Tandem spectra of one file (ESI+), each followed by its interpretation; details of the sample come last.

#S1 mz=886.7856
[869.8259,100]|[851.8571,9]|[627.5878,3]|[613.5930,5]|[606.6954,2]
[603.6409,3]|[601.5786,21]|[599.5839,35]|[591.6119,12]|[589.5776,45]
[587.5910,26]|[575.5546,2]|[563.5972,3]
The ion is C56H104NO6+. This scan alone may not settle the call. Some main peaks are unassigned, so the spectrum may be mixed. Eluted at 1657 s.

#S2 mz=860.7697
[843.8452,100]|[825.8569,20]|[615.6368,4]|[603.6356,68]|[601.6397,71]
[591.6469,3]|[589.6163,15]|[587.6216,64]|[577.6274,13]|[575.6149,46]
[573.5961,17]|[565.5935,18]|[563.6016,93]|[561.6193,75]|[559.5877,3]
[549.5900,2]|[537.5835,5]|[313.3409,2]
Ion formula probably C54H102NO6+. Eluted at 1657 s.

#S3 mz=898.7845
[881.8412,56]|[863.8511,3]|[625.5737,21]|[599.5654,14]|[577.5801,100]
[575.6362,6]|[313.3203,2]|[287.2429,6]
Ion formula probably C57H104NO6+. Confidence 0.55. Eluted at 1659 s.
Assigned peaks: 599.5654: C40H73NO2+•

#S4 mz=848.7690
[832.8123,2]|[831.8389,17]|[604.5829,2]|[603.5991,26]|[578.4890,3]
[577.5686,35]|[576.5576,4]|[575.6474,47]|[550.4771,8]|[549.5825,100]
Ion formula probably C53H102NO6+. This scan alone may not settle the call. Confidence 0.87. Eluted at 1659 s.
Assigned peaks: 575.6474: C41H83+

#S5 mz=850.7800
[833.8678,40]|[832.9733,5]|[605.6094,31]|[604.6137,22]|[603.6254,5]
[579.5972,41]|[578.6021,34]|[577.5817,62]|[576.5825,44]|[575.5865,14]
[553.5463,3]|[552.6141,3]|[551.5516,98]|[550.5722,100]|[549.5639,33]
Ion formula probably C53H102NO6+. The selected precursor is its M+2 isotope peak. Confidence 0.51. Eluted at 1661 s.

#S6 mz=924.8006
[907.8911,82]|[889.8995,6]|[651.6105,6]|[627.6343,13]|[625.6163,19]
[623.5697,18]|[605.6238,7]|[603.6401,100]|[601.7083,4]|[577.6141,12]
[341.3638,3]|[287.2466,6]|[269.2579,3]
Ion formula probably C59H106NO6+. Eluted at 1663 s.

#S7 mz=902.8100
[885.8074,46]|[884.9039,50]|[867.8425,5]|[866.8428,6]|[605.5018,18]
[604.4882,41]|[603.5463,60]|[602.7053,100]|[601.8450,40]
Ion formula probably C57H106NO6+. The selected precursor is its M+2 isotope peak. Eluted at 1663 s.

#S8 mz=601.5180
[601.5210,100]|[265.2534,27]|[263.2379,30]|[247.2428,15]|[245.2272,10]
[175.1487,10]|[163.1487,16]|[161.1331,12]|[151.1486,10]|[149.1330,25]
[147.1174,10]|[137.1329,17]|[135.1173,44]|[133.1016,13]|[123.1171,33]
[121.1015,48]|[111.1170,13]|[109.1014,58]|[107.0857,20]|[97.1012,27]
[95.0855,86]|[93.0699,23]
Ion formula probably C39H69O4+. Confidence 0.85. Eluted at 1663 s.
Assigned peaks: 93.0699: C7H9+ | 95.0855: C7H11+ | 97.1012: C7H13+ | 107.0857: C8H11+ | 109.1014: C8H13+ | 111.1170: C8H15+ | 121.1015: C9H13+ | 123.1171: C9H15+ | 133.1016: C10H13+ | 135.1173: C10H15+ | 137.1329: C10H17+ | 147.1174: C11H15+ | 149.1330: C11H17+ | 151.1486: C11H19+ | 161.1331: C12H17+ | 163.1487: C12H19+ | 175.1487: C13H19+ | 245.2272: C18H29+ | 247.2428: C18H31+ | 263.2379: C18H31O+ | 265.2534: C18H33O+ | 601.5210: C39H69O4+ precursor

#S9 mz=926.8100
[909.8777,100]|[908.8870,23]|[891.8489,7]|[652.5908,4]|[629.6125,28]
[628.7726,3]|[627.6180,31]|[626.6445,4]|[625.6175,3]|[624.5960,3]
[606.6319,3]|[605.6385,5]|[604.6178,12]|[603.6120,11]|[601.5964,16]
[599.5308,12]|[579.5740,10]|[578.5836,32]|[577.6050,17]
The ion is C59H106NO6+. The selected precursor is its M+2 isotope peak. Eluted at 1667 s.

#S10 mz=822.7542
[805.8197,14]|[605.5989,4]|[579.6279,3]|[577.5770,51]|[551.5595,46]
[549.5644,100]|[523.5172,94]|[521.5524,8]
Ion formula probably C51H100NO6+. This scan alone may not settle the call. Eluted at 1669 s.

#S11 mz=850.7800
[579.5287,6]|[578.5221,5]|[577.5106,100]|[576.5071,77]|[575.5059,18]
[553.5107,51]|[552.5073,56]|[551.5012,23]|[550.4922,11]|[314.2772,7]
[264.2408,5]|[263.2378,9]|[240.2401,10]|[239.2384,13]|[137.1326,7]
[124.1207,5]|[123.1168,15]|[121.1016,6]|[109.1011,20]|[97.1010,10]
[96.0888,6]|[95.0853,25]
The ion is C53H102NO6+. The selected precursor is its M+2 isotope peak. Eluted at 1671 s.

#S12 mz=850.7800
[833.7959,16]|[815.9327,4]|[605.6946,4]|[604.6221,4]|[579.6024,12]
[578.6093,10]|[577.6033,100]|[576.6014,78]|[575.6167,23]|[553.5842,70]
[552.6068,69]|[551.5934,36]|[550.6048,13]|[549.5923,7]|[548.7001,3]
Ion formula probably C53H102NO6+. The selected precursor is its M+2 isotope peak. Eluted at 1671 s.

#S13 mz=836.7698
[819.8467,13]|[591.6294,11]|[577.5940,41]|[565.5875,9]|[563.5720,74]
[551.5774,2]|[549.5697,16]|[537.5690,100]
Ion formula probably C52H102NO6+. This scan alone may not settle the call. Eluted at 1671 s.

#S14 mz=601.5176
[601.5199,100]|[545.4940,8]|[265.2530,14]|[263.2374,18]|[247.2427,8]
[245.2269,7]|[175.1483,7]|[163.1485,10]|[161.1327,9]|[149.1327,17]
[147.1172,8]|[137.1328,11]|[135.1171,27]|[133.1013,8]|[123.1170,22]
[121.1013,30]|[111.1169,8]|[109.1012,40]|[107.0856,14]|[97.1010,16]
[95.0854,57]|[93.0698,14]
Ion C39H69O4+, likely [M+H-H2O]+ of C39H70O5; structure open. Confidence 0.85. Eluted at 1673 s.
Assigned peaks: 93.0698: C7H9+ | 95.0854: C7H11+ | 97.1010: C7H13+ | 107.0856: C8H11+ | 109.1012: C8H13+ | 111.1169: C8H15+ | 121.1013: C9H13+ | 123.1170: C9H15+ | 133.1013: C10H13+ | 135.1171: C10H15+ | 137.1328: C10H17+ | 147.1172: C11H15+ | 149.1327: C11H17+ | 161.1327: C12H17+ | 163.1485: C12H19+ | 175.1483: C13H19+ | 245.2269: C18H29+ | 247.2427: C18H31+ | 263.2374: C18H31O+ | 265.2530: C18H33O+ | 545.4940: C36H65O3+ loss of C3H4O | 601.5199: C39H69O4+ precursor

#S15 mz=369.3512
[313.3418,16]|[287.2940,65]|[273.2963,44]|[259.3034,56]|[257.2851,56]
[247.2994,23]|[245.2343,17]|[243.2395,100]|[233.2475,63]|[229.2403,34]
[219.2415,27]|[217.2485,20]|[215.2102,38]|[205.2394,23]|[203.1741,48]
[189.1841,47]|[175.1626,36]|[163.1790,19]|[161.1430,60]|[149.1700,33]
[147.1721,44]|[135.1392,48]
Ion formula probably C27H45+. This scan alone may not settle the call. Some main peaks are unassigned, so the spectrum may be mixed. Eluted at 1675 s.

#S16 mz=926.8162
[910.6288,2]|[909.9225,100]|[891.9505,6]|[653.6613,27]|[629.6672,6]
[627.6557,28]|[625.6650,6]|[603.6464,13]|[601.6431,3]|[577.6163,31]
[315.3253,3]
Ion formula probably C59H108NO6+. Some main peaks are unassigned, so the spectrum may be mixed. Eluted at 1677 s.

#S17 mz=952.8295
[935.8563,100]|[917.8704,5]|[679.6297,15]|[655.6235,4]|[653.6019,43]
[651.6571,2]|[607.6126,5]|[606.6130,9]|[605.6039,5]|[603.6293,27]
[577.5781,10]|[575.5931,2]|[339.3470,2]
Ion formula probably C61H110NO6+. This scan alone may not settle the call. Some main peaks are unassigned, so the spectrum may be mixed. Eluted at 1678 s.

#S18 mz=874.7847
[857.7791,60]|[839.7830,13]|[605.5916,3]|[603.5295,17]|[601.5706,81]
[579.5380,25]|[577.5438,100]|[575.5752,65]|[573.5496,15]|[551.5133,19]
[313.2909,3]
Ion formula probably C55H104NO6+. Likely class: Glycerolipids. Confidence 0.80. Eluted at 1679 s.
Assigned peaks: 573.5496: C38H71NO2+• | 575.5752: C39H75O2+ | 579.5380: C37H71O4+

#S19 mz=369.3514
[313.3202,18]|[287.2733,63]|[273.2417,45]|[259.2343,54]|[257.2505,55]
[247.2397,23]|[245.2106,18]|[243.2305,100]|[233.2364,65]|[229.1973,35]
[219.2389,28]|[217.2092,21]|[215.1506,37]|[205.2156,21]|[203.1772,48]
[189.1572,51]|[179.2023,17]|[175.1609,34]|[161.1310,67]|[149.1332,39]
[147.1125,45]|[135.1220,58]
Ion formula probably C27H45+. Some main peaks are unassigned, so the spectrum may be mixed. Eluted at 1683 s.

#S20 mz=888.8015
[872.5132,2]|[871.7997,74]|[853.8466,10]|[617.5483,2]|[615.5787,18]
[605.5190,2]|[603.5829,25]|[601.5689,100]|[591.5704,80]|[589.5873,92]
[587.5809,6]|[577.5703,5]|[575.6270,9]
The ion is C56H106NO6+. This scan alone may not settle the call. Eluted at 1683 s.

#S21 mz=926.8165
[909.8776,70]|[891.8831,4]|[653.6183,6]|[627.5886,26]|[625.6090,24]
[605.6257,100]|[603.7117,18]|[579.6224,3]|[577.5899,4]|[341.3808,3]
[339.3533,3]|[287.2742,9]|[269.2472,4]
Ion formula probably C59H108NO6+. Eluted at 1685 s.

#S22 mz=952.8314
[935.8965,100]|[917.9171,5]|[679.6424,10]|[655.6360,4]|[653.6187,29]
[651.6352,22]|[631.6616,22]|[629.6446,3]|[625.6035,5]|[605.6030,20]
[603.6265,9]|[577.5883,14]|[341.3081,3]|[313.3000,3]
Ion formula probably C61H110NO6+. Eluted at 1686 s.

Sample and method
MS platform: LTQ Velos ETD
Sample: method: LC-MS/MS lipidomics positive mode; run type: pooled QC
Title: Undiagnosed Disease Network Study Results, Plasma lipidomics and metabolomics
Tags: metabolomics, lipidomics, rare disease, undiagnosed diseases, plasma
